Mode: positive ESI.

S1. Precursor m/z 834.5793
pk 834.579 46 = precursor
pk 832.549 3
pk 817.552 2
pk 229.205 2
pk 228.204 16
pk 227.201 100 = C14H27O2+
pk 177.111 4
pk 133.086 10
pk 89.059 8 = C4H9O2+
Annotation: [M+NH4]+ of C40H80O16; probably CCCCCCCCCCCC(=O)OCCOCCOCCOCCOCCOCCOCCOCCOCCOCCOCCOCCOCCOCCO or a near isomer. Class: Fatty Acyls. Confidence 0.76. RT = 6.2 min.
Possible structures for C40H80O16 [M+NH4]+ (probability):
CCCCCCCCCCCC(=O)OCCOCCOCCOCCOCCOCCOCCOCCOCCOCCOCCOCCOCCOCCO (76%)
not listed (24%)

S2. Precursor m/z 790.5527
pk 790.554 50 = precursor
pk 774.529 2
pk 773.528 4 = C38H77O15+ (loss of NH3)
pk 595.329 2
pk 228.204 15
pk 227.201 100 = C14H27O2+
pk 177.112 3
pk 133.086 8
pk 89.059 8 = C4H9O2+
Annotation: [M+NH4]+ of C38H76O15; probably CCCCCCCCCCCC(=O)OCCOCCOCCOCCOCCOCCOCCOCCOCCOCCOCCOCCOCCO or a near isomer. Class: Fatty Acyls. Confidence 0.74. RT = 6.3 min.
Possible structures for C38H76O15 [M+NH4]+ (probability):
CCCCCCCCCCCC(=O)OCCOCCOCCOCCOCCOCCOCCOCCOCCOCCOCCOCCOCCO (74%)
not listed (26%)

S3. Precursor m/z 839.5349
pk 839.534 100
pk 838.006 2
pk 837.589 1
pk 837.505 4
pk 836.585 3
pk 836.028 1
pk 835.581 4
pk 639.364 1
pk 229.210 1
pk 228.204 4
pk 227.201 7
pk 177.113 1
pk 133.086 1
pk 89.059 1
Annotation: [M+Na]+ of C40H80O16; a weak lead is CCCCCCCCCCCC(=O)OCCOCCOCCOCCOCCOCCOCCOCCOCCOCCOCCOCCOCCOCCO or something close to it. RT = 6.3 min

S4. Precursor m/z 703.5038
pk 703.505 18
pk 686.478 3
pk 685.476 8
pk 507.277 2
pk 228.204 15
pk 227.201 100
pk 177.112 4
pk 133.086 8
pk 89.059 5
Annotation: Best ion formula, uncertain: C34H72NO13+. The selected precursor is its M+1 isotope peak. Confidence 0.53. RT = 6.3 min

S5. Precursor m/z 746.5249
pk 746.526 46 = precursor
pk 743.475 2
pk 729.498 4 = C36H73O14+ (loss of NH3)
pk 228.204 14
pk 227.201 100 = C14H27O2+
pk 177.111 3
pk 133.086 6
pk 89.059 8 = C4H9O2+
Annotation: [M+NH4]+ of C36H72O14; probably CCCCCCCCCCCC(=O)OCCOCCOCCOCCOCCOCCOCCOCCOCCOCCOCCOCCO or a near isomer. Class: Fatty Acyls. Confidence 0.72. RT = 6.3 min.
Possible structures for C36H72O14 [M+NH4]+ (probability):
CCCCCCCCCCCC(=O)OCCOCCOCCOCCOCCOCCOCCOCCOCCOCCOCCOCCO (72%)
not listed (28%)

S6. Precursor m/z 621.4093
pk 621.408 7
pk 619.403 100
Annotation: Likely formula C30H60O11 ([M+Na]+, ion C30H60NaO11+). The selected precursor is its M+2 isotope peak. Confidence 0.74. RT = 6.3 min

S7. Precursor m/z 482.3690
pk 482.368 8 = precursor
pk 466.347 4
pk 465.343 15 = C24H49O8+ (loss of NH3)
pk 228.204 16
pk 227.201 100 = C14H27O2+
pk 133.086 2
pk 89.059 3
Annotation: [M+NH4]+ of C24H48O8; probably CCCCCCCCCCCC(=O)OCCOCCOCCOCCOCCOCCO or a near isomer. Class: Fatty Acyls. Confidence 0.77. RT = 6.3 min.
Possible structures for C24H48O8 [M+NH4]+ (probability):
CCCCCCCCCCCC(=O)OCCOCCOCCOCCOCCOCCO (77%)
not listed (23%)

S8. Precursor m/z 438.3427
pk 422.317 2
pk 421.318 11
pk 228.204 15
pk 227.200 100 = C14H27O2+
Annotation: [M+NH4]+ of C22H44O7; probably CCCCCCCCCCCC(=O)OCCOCCOCCOCCOCCO or a near isomer. Class: Fatty Acyls. Confidence 0.75. RT = 6.3 min.
Possible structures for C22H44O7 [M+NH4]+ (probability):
CCCCCCCCCCCC(=O)OCCOCCOCCOCCOCCO (75%)
not listed (25%)

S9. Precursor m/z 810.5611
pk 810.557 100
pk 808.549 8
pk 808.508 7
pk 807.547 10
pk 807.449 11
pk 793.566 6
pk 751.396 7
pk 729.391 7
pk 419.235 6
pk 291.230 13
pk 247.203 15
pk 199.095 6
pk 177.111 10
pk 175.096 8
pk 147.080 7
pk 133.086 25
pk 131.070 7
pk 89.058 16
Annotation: Best ion formula, uncertain: C41H80NO14+. This scan alone may not settle the call. RT = 6.4 min

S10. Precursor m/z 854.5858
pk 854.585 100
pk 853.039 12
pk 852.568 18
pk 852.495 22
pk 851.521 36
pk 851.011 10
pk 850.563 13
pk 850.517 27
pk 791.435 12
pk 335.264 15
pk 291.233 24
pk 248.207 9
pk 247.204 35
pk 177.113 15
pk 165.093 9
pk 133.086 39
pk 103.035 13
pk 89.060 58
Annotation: Best ion formula, uncertain: C43H84NO15+. This scan alone may not settle the call. RT = 6.4 min

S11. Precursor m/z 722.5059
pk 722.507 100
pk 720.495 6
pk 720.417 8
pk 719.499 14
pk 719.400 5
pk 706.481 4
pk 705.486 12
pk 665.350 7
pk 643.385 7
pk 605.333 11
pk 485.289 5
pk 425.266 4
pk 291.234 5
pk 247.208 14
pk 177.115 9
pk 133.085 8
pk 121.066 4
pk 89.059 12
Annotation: Composition C37H72NO12+; not identified further. This scan alone may not settle the call. RT = 6.4 min

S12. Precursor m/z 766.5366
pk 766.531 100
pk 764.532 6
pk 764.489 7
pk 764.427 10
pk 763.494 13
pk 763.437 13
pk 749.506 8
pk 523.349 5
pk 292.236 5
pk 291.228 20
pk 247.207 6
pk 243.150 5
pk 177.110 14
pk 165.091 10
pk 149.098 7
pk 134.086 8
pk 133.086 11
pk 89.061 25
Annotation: Precursor loses NH3 to 749.506. Low-mass fragments fit 165.091 C10H13O2+, 89.061 C4H9O2+. RT = 6.4 min

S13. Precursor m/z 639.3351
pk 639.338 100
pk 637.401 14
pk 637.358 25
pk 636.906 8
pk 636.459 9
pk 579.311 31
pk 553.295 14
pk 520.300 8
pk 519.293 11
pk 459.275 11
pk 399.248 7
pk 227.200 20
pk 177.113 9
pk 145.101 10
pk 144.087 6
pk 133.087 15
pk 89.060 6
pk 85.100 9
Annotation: Best ion formula, uncertain: C31H52NaO12+. RT = 6.4 min

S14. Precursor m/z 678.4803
pk 678.481 100 = precursor
pk 676.456 7
pk 675.465 13
pk 662.458 13
pk 661.444 14
pk 335.257 5 = C21H35O3+
pk 291.231 21 = C19H31O2+
pk 261.221 5 = C18H29O+
pk 254.142 6
pk 247.210 14
pk 199.127 5
pk 177.111 7 = C8H17O4+
pk 147.080 5 = C10H11O+
pk 133.086 23
pk 121.060 7
pk 89.060 23 = C4H9O2+
pk 87.044 5 = C4H7O2+
pk 85.100 7 = C6H13+
Annotation: [M+NH4]+ of C35H64O11; a weak lead is CCCCCCCCCc1ccc(OCCOCCOCCOCCOCCOCCOCCOCCOCCOCCO)cc1 or something close to it. Confidence 0.51. RT = 6.4 min.
Possible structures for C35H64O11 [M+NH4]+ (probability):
CCCCCCCCCc1ccc(OCCOCCOCCOCCOCCOCCOCCOCCOCCOCCO)cc1 (34%)
CC(C)C(C)CC(C)(C)c1ccc(OCCOCCOCCOCCOCCOCCOCCOCCOCCOCCO)cc1 (6%)
CC(C)CC(C)CC(C)c1ccc(OCCOCCOCCOCCOCCOCCOCCOCCOCCOCCO)cc1 (5%)
CC(C)CCCCCCc1ccc(OCCOCCOCCOCCOCCOCCOCCOCCOCCOCCO)cc1 (5%)
CCCCCCC(C)(C)c1ccc(OCCOCCOCCOCCOCCOCCOCCOCCOCCOCCO)cc1 (5%)
not listed (45%)

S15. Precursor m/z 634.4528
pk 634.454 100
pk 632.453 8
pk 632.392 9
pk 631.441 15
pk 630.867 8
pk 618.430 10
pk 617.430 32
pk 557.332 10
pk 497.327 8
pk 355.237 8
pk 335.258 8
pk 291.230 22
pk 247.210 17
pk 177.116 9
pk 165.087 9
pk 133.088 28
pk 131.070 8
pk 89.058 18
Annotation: Composition C33H64NO10+; not identified further. RT = 6.4 min

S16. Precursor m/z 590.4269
pk 590.426 100 = precursor
pk 587.411 6
pk 587.361 7
pk 574.401 11
pk 573.405 46
pk 509.269 7
pk 291.232 14 = C19H31O2+
pk 256.165 6
pk 247.205 13 = C17H27O+
pk 221.136 12
pk 209.118 9 = C12H17O3+
pk 177.113 16
pk 165.093 10
pk 133.086 26
pk 121.064 7 = C8H9O+
pk 89.060 31
pk 87.043 7 = C4H7O2+
pk 85.101 9 = C6H13+
Annotation: Likely formula C31H56O9 ([M+NH4]+, ion C31H60NO9+). Confidence 0.74. RT = 6.4 min.
Possible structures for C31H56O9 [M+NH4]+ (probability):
CCCCCCCCCc1ccc(OCCOCCOCCOCCOCCOCCOCCOCCO)cc1 (19%)
CCCCCCC(C)(C)c1ccc(OCCOCCOCCOCCOCCOCCOCCOCCO)cc1 (10%)
not listed (71%)

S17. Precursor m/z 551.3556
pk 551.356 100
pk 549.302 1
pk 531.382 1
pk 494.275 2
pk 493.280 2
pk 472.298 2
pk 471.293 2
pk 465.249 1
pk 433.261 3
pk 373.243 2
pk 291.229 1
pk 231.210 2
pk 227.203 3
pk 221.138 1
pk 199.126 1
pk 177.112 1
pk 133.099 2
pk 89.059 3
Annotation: Best ion formula, uncertain: C31H51O8+. This scan alone may not settle the call. RT = 6.4 min

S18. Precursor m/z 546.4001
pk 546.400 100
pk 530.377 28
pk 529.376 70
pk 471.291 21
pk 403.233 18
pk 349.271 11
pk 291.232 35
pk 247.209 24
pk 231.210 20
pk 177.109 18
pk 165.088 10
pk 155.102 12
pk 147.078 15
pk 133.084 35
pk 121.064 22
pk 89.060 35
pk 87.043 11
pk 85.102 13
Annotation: Composition C29H56NO8+; not identified further. This scan alone may not settle the call. RT = 6.4 min

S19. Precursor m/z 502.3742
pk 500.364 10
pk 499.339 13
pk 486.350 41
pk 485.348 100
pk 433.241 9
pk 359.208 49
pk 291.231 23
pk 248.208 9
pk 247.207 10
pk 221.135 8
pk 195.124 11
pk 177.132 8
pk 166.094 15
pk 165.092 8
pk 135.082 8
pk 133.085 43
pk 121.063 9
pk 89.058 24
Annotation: Composition C27H52NO7+; not identified further. This scan alone may not settle the call. RT = 6.5 min

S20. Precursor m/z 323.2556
pk 323.255 100 = precursor
pk 321.240 4
pk 284.268 4
pk 283.263 25 = C18H35O2+ (loss of HNaO)
pk 266.257 6
pk 265.253 21 = C18H33O+ (loss of H3NaO2)
pk 247.244 8
pk 185.157 4
pk 163.149 3
pk 153.125 4 = C8H18NaO+ (loss of C10H18O2)
pk 135.116 4 = C10H15+ (loss of C8H21NaO3)
pk 125.095 4 = C8H13O+ (loss of C10H23NaO2)
pk 123.116 3 = C9H15+
pk 121.100 7
pk 111.118 3
pk 99.111 3
pk 97.099 3
pk 85.100 3 = C6H13+
Annotation: Best ion formula, uncertain: C18H36NaO3+. Confidence 0.85. RT = 6.5 min

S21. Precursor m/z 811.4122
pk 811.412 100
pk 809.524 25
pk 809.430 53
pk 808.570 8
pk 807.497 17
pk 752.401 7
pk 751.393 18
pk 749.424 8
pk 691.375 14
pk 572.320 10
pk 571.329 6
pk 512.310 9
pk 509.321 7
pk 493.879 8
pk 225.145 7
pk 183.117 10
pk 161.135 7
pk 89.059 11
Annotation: Best ion formula, uncertain: C41H63O16+. This scan alone may not settle the call. RT = 6.5 min

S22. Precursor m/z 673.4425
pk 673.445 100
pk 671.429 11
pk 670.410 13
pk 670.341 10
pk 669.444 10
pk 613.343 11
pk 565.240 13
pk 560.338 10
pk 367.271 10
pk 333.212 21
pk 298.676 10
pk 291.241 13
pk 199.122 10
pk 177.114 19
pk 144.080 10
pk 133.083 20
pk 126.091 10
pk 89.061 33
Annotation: Low-mass fragments fit 144.080 C10H10N+. RT = 6.5 min

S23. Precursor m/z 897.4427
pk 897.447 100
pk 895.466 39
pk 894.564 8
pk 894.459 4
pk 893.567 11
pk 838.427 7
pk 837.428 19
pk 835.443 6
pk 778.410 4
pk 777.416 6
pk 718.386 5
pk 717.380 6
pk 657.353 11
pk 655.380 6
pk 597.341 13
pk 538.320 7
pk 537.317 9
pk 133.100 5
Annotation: Best ion formula, uncertain: C43H70NaO18+. This scan alone may not settle the call. RT = 6.5 min

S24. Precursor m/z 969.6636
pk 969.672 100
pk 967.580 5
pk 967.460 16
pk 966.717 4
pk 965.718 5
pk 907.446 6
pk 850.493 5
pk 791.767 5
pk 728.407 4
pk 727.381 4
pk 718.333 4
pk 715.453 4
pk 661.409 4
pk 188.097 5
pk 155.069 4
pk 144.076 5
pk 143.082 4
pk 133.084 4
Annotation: Low-mass fragments fit 144.076 C5H10N3O2+. RT = 6.6 min

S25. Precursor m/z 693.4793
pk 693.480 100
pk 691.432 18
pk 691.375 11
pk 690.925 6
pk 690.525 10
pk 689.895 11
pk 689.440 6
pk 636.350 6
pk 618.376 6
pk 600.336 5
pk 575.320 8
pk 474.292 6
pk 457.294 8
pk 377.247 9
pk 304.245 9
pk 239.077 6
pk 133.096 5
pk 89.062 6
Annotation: Best ion formula, uncertain: C36H69O12+. This scan alone may not settle the call. RT = 6.6 min

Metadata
Organism or sample type: Homo sapiens
Instrument: maXis impact HD
Preparation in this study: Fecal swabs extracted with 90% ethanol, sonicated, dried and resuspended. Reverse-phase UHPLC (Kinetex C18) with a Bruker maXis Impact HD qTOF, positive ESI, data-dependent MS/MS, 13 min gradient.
Extract: 90% ethanol-water
Method: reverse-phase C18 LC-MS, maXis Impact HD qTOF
Material: stool (fecal swab)
Dataset: American Gut Phase 1 - Metabolomics
Repository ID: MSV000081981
